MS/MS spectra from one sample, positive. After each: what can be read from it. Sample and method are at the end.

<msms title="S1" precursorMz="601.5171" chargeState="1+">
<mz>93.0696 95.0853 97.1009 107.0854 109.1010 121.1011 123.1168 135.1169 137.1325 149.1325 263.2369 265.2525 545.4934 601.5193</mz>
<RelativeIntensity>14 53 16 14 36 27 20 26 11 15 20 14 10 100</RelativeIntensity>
<annotation>"C7H9+" "C7H11+" "C7H13+" "C8H11+" "C8H13+" "C9H13+" "C9H15+" "C10H15+" "C10H17+" "C11H17+" "C18H31O+" "C18H33O+" "C36H65O3+ (loss of C3H4O)" "C39H69O4+ precursor"</annotation>
</msms>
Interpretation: C39H69O4+; most likely C39H70O5 as [M+H-H2O]+. No structure assigned. RT 1666 s.

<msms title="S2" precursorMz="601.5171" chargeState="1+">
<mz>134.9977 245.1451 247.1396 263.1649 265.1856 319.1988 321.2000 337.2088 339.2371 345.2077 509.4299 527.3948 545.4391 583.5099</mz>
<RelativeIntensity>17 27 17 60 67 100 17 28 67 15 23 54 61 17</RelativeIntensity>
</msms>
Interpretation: Tentative composition C39H69O4+. A better scan would help confirm this. Some main peaks are unassigned, so the spectrum may be mixed. RT 1666 s.

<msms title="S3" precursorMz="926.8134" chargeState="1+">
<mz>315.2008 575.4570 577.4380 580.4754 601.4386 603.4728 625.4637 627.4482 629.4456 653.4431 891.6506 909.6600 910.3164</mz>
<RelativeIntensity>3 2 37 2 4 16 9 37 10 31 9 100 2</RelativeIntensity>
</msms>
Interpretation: Tentative composition C59H108NO6+. A better scan would help confirm this. Some main peaks are unassigned, so the spectrum may be mixed. RT 1668 s.

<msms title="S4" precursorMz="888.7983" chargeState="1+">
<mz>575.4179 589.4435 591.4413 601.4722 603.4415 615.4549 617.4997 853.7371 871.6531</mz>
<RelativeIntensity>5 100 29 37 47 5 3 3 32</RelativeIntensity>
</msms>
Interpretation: Tentative composition C56H106NO6+. Some main peaks are unassigned, so the spectrum may be mixed. RT 1668 s.

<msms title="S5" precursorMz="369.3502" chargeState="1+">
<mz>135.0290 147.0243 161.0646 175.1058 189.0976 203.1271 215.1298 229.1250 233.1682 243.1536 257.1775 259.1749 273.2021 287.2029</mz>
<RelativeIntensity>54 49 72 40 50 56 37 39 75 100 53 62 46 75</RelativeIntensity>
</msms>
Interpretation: The ion is C27H45+. A better scan would help confirm this. Some main peaks are unassigned, so the spectrum may be mixed. RT 1668 s.

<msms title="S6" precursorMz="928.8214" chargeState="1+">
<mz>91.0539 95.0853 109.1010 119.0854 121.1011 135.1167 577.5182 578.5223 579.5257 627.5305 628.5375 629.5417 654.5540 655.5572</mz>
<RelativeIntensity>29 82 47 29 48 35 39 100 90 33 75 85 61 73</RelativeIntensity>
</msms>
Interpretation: The ion is C59H108NO6+. What was isolated is the M+2 isotope of that ion. RT 1670 s.

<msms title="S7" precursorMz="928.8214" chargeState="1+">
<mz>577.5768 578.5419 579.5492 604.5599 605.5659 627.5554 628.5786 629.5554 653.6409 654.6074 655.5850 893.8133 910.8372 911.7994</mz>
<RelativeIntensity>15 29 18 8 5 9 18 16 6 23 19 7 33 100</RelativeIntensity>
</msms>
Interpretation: The ion is C59H108NO6+. What was isolated is the M+2 isotope of that ion. RT 1670 s.

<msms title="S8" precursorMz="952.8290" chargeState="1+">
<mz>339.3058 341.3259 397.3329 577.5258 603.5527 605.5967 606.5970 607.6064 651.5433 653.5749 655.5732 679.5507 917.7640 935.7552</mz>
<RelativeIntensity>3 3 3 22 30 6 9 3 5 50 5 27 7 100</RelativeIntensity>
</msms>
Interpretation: The ion is C61H110NO6+. A better scan would help confirm this. RT 1670 s.

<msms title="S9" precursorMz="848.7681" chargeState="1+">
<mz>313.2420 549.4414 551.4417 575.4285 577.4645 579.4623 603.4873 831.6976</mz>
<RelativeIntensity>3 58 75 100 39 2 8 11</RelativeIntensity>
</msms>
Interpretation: The ion is C53H102NO6+. A better scan would help confirm this. Some main peaks are unassigned, so the spectrum may be mixed. RT 1672 s.

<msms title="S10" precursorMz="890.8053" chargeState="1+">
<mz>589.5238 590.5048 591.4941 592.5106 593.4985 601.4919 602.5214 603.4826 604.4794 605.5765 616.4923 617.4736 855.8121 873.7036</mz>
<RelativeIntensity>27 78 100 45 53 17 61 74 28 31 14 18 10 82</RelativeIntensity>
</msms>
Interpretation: Tentative composition C56H106NO6+. What was isolated is the M+2 isotope of that ion. RT 1672 s.

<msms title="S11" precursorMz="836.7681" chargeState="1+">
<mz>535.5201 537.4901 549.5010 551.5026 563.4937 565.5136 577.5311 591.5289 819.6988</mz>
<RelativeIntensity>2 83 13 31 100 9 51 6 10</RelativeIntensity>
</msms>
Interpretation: The ion is C52H102NO6+. RT 1674 s.

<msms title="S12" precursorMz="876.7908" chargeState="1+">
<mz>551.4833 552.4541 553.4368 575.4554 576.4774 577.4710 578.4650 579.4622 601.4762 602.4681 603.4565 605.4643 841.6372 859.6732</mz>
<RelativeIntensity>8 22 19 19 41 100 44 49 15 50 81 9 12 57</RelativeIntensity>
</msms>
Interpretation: Tentative composition C55H104NO6+. What was isolated is the M+2 isotope of that ion. RT 1674 s.

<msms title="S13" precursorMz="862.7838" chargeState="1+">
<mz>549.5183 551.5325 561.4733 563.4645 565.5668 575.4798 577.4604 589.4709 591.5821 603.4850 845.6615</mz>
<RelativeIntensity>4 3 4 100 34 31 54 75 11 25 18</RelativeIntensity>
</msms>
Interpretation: The ion is C54H104NO6+. A better scan would help confirm this. Some main peaks are unassigned, so the spectrum may be mixed. RT 1676 s.

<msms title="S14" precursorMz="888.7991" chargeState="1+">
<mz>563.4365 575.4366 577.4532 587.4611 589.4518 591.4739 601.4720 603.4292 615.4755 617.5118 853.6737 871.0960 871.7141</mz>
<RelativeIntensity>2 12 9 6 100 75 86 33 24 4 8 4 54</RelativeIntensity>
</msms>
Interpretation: Tentative composition C56H106NO6+. Some main peaks are unassigned, so the spectrum may be mixed. RT 1676 s.

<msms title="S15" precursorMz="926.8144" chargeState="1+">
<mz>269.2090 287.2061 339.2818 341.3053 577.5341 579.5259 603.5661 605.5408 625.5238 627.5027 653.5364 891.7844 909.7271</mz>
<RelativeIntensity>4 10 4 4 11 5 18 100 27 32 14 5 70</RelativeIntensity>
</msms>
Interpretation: Tentative composition C59H108NO6+. A better scan would help confirm this. RT 1676 s.

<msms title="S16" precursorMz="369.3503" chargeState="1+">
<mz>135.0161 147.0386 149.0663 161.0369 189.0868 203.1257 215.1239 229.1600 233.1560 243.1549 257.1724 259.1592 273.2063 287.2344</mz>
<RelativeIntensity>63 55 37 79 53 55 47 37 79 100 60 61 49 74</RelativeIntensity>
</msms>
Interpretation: The ion is C27H45+. A better scan would help confirm this. Some main peaks are unassigned, so the spectrum may be mixed. RT 1676 s.

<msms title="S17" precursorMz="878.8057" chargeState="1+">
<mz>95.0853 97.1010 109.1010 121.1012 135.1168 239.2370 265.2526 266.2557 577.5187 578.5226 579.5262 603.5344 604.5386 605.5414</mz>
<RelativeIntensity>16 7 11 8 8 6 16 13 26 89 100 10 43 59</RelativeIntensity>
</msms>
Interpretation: Tentative composition C55H106NO6+. What was isolated is the M+2 isotope of that ion. RT 1679 s.

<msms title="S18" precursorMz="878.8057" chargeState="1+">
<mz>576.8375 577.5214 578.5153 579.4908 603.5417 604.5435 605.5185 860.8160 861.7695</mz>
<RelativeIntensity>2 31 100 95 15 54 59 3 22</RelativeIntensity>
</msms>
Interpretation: Tentative composition C55H106NO6+. What was isolated is the M+2 isotope of that ion. RT 1680 s.

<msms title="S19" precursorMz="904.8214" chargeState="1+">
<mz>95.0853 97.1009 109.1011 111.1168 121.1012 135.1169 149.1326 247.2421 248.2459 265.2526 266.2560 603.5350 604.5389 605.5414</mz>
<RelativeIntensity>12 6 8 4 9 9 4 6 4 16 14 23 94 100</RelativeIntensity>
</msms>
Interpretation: The ion is C57H108NO6+. What was isolated is the M+2 isotope of that ion. RT 1680 s.

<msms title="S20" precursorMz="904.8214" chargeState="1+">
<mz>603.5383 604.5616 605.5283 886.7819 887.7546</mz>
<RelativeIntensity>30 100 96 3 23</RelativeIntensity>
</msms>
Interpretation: Tentative composition C57H108NO6+. What was isolated is the M+2 isotope of that ion. RT 1680 s.

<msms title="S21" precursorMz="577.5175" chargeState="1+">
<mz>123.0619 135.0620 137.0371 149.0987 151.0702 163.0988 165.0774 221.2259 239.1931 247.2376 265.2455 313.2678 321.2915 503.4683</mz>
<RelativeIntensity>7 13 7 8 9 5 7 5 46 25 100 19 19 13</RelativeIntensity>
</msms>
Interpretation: Tentative composition C37H69O4+. A better scan would help confirm this. Some main peaks are unassigned, so the spectrum may be mixed. RT 1680 s.

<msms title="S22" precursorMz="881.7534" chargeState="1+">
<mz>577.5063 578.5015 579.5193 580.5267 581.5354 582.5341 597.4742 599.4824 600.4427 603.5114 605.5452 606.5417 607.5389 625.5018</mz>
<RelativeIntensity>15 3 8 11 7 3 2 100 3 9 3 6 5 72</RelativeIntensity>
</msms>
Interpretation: Tentative composition C55H102NaO6+. A better scan would help confirm this. Some main peaks are unassigned, so the spectrum may be mixed. RT 1685 s.

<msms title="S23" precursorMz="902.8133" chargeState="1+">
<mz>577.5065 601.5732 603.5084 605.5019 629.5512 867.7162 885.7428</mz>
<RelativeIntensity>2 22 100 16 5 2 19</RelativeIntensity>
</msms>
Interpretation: The ion is C57H108NO6+. A better scan would help confirm this. Some main peaks are unassigned, so the spectrum may be mixed. RT 1686 s.

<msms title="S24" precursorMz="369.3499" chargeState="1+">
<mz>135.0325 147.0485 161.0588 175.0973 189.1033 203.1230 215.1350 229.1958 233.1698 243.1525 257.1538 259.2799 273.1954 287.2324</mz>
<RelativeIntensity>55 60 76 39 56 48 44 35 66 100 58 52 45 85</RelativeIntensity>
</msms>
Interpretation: The ion is C27H45+. A better scan would help confirm this. Some main peaks are unassigned, so the spectrum may be mixed. RT 1686 s.

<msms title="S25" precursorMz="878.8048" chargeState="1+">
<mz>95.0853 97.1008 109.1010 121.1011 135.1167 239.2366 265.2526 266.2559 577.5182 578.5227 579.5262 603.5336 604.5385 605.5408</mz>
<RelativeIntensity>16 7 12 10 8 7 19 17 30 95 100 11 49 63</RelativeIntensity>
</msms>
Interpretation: Tentative composition C55H106NO6+. What was isolated is the M+2 isotope of that ion. RT 1688 s.

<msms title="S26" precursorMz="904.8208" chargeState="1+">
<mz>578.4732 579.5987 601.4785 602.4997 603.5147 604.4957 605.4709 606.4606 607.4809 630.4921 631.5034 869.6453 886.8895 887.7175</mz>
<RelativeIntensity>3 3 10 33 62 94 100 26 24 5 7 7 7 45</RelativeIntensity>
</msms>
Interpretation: The ion is C57H108NO6+. What was isolated is the M+2 isotope of that ion. RT 1688 s.

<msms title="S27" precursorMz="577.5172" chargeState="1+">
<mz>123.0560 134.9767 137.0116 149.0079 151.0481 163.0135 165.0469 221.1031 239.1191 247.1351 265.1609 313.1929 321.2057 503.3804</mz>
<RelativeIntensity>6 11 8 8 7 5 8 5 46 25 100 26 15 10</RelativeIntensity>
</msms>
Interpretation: The ion is C37H69O4+. A better scan would help confirm this. RT 1689 s.

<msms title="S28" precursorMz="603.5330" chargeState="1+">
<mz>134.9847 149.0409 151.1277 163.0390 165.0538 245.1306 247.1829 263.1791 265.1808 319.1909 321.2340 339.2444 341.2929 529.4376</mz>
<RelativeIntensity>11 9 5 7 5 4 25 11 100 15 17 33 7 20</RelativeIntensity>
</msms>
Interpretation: The ion is C39H71O4+. A better scan would help confirm this. RT 1690 s.

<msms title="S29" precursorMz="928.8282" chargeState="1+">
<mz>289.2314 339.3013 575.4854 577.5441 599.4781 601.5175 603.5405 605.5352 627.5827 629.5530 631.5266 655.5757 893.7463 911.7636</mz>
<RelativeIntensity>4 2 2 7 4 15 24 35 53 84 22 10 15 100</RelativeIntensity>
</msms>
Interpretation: The ion is C59H110NO6+. RT 1691 s.

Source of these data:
Source: Homo sapiens
MS platform: LTQ Velos ETD
Method: LC-MS/MS lipidomics positive mode
Material: blood plasma
Clinical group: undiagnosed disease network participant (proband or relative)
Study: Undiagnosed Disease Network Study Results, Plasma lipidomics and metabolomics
